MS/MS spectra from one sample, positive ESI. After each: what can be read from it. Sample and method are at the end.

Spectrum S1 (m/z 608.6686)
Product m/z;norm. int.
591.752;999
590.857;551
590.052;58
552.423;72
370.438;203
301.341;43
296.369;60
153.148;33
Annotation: Reads as inorganic or metal-containing ion. This scan alone may not settle the call. Elutes at 69.4 min.

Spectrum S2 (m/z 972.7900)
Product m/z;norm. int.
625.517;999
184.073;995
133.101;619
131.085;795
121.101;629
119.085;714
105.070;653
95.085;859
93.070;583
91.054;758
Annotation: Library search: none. No formula scored well. By mass alone: 133.101 C10H13+, 131.085 C10H11+, 121.101 C9H13+, 119.085 C9H11+, 105.070 C8H9+, 95.085 C7H11+, 93.070 C7H9+, 91.054 C7H7+. Elutes at 69.5 min.

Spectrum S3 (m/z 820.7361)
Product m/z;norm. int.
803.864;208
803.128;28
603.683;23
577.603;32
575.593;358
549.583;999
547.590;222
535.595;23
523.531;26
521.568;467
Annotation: Composition C51H98NO6+; not identified further. This scan alone may not settle the call. Elutes at 69.5 min.

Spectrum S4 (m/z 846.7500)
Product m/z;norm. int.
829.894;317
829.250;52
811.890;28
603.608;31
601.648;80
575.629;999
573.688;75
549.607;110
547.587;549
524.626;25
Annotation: Tentative composition C53H100NO6+. This scan alone may not settle the call. Elutes at 69.6 min.

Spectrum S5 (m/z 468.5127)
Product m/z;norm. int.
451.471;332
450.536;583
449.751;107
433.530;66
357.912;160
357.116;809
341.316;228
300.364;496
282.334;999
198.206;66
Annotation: Composition C31H66NO+; not identified further. This scan alone may not settle the call. Much of the strong signal is not assigned to this ion. Elutes at 69.9 min.

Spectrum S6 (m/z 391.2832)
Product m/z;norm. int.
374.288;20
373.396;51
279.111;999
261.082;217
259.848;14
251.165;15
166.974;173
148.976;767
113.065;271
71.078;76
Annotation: Tentative composition C24H39O4+. This scan alone may not settle the call. Much of the strong signal is not assigned to this ion. Elutes at 70.0 min.

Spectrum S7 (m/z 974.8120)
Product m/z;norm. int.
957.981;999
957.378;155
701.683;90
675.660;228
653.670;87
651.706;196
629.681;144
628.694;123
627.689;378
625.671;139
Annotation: Tentative composition C63H108NO6+. This scan alone may not settle the call. Elutes at 70.1 min.

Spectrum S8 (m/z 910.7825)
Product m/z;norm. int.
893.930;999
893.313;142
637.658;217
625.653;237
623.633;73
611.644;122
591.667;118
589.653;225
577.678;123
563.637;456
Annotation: Tentative composition C58H104NO6+. Elutes at 70.1 min.

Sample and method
Sample origin: Homo sapiens
MS platform: LTQ Orbitrap Velos
Method: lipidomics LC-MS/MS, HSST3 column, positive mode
Treatment: icMERS-CoV infection
Time: 24 h
Material: primary lung fibroblasts
Project: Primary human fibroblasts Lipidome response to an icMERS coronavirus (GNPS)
